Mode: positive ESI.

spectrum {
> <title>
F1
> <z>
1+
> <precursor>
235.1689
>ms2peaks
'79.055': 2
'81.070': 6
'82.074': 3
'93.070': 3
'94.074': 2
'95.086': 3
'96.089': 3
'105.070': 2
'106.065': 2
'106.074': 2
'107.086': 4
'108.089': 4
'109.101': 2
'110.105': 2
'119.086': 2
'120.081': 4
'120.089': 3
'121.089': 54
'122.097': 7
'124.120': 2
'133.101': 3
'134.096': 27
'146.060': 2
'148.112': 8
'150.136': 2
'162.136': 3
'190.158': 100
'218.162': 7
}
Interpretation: Likely formula C15H22O2 ([M+H]+, ion C15H23O2+). Some main peaks are unassigned, so the spectrum may be mixed. tR 690 s.

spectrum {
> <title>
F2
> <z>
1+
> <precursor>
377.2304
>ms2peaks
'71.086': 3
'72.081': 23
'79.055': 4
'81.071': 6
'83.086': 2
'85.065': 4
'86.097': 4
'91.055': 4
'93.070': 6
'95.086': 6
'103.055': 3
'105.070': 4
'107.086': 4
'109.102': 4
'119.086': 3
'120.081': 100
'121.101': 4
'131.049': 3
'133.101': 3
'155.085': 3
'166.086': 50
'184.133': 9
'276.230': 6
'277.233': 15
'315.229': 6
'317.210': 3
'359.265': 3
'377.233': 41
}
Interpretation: Small ions: 120.081 C8H10N+, 95.086 C7H11+, 93.070 C7H9+. Commonly read as 120.081 (phenylalanine immonium), though other structures fit. No formula scored well. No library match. tR 690 s.

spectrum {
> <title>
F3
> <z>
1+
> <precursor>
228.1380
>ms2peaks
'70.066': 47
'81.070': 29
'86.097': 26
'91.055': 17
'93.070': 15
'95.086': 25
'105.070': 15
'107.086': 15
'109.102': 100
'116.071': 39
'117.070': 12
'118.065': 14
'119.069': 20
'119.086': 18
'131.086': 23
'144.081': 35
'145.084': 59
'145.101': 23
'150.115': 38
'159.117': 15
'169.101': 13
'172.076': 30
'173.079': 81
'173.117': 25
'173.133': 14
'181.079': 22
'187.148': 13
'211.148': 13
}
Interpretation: Tentative composition C15H18NO+. This spectrum alone may not be enough to confirm it. tR 691 s.
Peaks:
- 173.133: C13H17+ (C2HNO lost)
- 172.076: C11H10NO+ (C4H8 lost)
- 169.101: C13H13+ (C2H5NO lost)
- 159.117: C12H15+ (C3H3NO lost)
- 145.101: C11H13+ (C4H5NO lost)
- 144.081: C10H10N+ (C5H8O lost)
- 131.086: C10H11+ (C5H7NO lost)
- 119.086: C9H11+
- 118.065: C8H8N+
- 117.070: C9H9+
- 109.102: C8H13+
- 107.086: C8H11+
- 105.070: C8H9+
- 95.086: C7H11+
- 93.070: C7H9+
- 91.055: C7H7+
- 86.097: C5H12N+
- 81.070: C6H9+
- 70.066: C4H8N+

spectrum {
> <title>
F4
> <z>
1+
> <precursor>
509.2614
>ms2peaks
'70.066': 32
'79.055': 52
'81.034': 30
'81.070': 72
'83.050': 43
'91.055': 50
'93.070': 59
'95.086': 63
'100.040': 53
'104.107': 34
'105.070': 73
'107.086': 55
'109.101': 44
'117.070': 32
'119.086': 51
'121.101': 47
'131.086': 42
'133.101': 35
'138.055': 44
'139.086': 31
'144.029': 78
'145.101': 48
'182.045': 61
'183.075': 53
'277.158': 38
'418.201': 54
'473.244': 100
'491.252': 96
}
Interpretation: Precursor loses H2O to 491.252. Small ions: 145.101 C11H13+, 144.029 C5H6NO4+, 139.086 C7H11N2O+, 138.055 C7H8NO2+, 133.101 C10H13+, 131.086 C10H11+, 121.101 C9H13+, 119.086 C9H11+, 117.070 C9H9+, 109.101 C8H13+, 107.086 C8H11+, 105.070 C8H9+, 104.107 C5H14NO+, 100.040 C4H6NO2+, 95.086 C7H11+, 93.070 C7H9+, 91.055 C7H7+, 83.050 C5H7O+, 81.070 C6H9+. Commonly read as 104.107 (choline), 91.055 (benzyl or tropylium), though other structures fit. No formula scored well. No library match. tR 692 s.

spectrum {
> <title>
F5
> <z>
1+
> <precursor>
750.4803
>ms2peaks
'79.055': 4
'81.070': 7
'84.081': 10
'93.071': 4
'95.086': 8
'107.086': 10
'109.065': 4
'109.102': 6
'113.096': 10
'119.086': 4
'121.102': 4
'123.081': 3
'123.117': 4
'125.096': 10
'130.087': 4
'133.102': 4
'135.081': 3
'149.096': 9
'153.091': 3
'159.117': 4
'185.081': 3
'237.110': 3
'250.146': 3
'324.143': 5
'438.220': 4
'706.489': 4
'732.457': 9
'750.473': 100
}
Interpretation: Small ions: 159.117 C12H15+, 153.091 C9H13O2+, 149.096 C10H13O+, 135.081 C9H11O+, 133.102 C10H13+, 125.096 C8H13O+, 123.117 C9H15+, 121.102 C9H13+, 119.086 C9H11+, 113.096 C7H13O+, 109.102 C8H13+, 107.086 C8H11+, 95.086 C7H11+, 84.081 C5H10N+, 81.070 C6H9+. Commonly read as 84.081 (lysine or pipecolate immonium), though other structures fit. No formula scored well. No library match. tR 692 s.

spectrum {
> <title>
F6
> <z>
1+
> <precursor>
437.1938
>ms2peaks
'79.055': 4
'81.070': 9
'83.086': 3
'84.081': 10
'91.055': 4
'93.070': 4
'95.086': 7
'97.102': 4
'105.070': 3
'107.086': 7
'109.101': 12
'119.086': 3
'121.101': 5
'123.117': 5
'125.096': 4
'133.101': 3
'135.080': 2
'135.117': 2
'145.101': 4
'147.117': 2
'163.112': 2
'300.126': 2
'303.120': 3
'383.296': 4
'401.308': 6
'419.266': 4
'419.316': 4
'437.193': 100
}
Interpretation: Small ions: 163.112 C11H15O+, 147.117 C11H15+, 145.101 C11H13+, 135.117 C10H15+, 135.080 C9H11O+, 133.101 C10H13+, 125.096 C8H13O+, 123.117 C9H15+, 121.101 C9H13+, 119.086 C9H11+, 109.101 C8H13+, 107.086 C8H11+, 105.070 C8H9+, 97.102 C7H13+, 95.086 C7H11+, 93.070 C7H9+, 91.055 C7H7+, 84.081 C5H10N+, 83.086 C6H11+, 81.070 C6H9+, 79.055 C6H7+. Commonly read as 91.055 (benzyl or tropylium), 84.081 (lysine or pipecolate immonium), though other structures fit. No formula scored well. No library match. tR 694 s.

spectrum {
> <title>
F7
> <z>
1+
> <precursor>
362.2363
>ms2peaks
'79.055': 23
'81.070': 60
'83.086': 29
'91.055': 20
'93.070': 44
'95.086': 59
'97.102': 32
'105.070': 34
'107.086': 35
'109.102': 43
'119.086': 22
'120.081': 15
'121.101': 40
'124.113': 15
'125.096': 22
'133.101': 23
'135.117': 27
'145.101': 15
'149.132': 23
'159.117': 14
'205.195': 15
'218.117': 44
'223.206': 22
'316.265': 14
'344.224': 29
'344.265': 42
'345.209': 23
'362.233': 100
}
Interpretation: Small ions: 159.117 C12H15+, 149.132 C11H17+, 145.101 C11H13+, 135.117 C10H15+, 133.101 C10H13+, 125.096 C8H13O+, 124.113 C8H14N+, 121.101 C9H13+, 120.081 C8H10N+, 119.086 C9H11+, 109.102 C8H13+, 107.086 C8H11+, 105.070 C8H9+, 97.102 C7H13+, 95.086 C7H11+, 93.070 C7H9+, 91.055 C7H7+, 83.086 C6H11+. Commonly read as 120.081 (phenylalanine immonium), 91.055 (benzyl or tropylium), though other structures fit. No formula scored well. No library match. tR 696 s.

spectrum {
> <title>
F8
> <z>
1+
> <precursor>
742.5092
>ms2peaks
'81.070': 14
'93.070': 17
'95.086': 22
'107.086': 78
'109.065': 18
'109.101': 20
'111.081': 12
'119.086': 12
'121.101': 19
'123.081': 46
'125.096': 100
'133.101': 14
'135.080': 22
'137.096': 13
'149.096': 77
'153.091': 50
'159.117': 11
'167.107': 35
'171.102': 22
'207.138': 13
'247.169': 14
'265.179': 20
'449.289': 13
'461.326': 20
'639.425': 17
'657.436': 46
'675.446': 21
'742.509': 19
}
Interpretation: [M+NH4]+ of C40H68O11; best candidate, uncertain: Nigericin, COC1CC(CC2CCC(C)C(C(C)C(=O)O)O2)OC2(OC(C)(C3CCC(C)(C4OC(C5OC(O)(CO)C(C)CC5C)CC4C)O3)CC2C)C1C. tR 696 s.
Peaks:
- 742.509: C40H72NO11+ (precursor)
- 675.446: C39H63O9+ (CH9NO2 lost)
- 657.436: C39H61O8+ (CH11NO3 lost)
- 639.425: C39H59O7+
- 461.326: C28H45O5+
- 449.289: C26H41O6+
- 265.179: C16H25O3+
- 247.169: C16H23O2+
- 207.138: C13H19O2+
- 171.102: C9H15O3+
- 167.107: C10H15O2+
- 159.117: C12H15+
- 153.091: C9H13O2+
- 149.096: C10H13O+
- 137.096: C9H13O+
- 135.080: C9H11O+
- 133.101: C10H13+
- 125.096: C8H13O+
- 123.081: C8H11O+
- 121.101: C9H13+
- 119.086: C9H11+
- 111.081: C7H11O+
- 109.101: C8H13+
- 109.065: C7H9O+
- 107.086: C8H11+
- 95.086: C7H11+
- 93.070: C7H9+
- 81.070: C6H9+
Structure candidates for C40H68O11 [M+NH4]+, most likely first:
- Nigericin, COC1CC(CC2CCC(C)C(C(C)C(=O)O)O2)OC2(OC(C)(C3CCC(C)(C4OC(C5OC(O)(CO)C(C)CC5C)CC4C)O3)CC2C)C1C (53%)
- Abierixin, COC1CC(CC(O)CCC(C)C=C(C)C(=O)O)OC2(OC(C)(C3CCC(C)(C4OC(C5OC(O)(CO)C(C)CC5C)CC4C)O3)CC2C)C1C (12%)
- CC1CC(C)C(O)(CO)OC1C1CC(C)C(C2(C)CCC(C3(C)CC(C)C4(OC(CC5CCC(C)C(C(C)C(=O)O)O5)CC(CO)C4C)O3)O2)O1 (4%)
- something else (31%)

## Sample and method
Acquired on: Q Exactive
Sample metadata: medium: modified maltose-yeast extract-malt extract agar; run type: medium control
Dataset: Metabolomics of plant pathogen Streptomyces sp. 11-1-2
Keywords: Streptomyces, Phytotoxin, Plant pathogen, metabolomics
Repository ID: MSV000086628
